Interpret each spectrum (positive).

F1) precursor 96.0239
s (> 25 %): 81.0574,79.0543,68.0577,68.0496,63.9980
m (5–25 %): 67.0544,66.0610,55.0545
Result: Precursor loses CH4O to 63.9980. tR 0.2 min.

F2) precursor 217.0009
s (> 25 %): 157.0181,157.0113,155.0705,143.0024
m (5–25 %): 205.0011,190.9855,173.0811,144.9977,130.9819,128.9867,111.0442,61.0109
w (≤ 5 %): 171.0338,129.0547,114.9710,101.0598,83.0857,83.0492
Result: No annotation. tR 0.2 min.

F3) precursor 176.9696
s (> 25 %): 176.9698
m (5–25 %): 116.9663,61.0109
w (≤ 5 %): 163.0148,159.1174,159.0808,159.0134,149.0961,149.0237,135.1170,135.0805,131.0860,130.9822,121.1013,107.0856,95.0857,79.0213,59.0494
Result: Unassigned. tR 0.3 min.

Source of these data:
MS platform: Q Exactive HF
Preparation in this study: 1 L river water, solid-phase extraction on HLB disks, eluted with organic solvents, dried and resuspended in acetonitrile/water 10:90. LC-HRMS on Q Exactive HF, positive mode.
Sample metadata: material: river surface water; method: LC-HRMS Q Exactive HF, positive mode; extract: solid-phase extraction (HLB disk), acetonitrile/water 10:90; setting: river, Luxembourg monitoring
Project: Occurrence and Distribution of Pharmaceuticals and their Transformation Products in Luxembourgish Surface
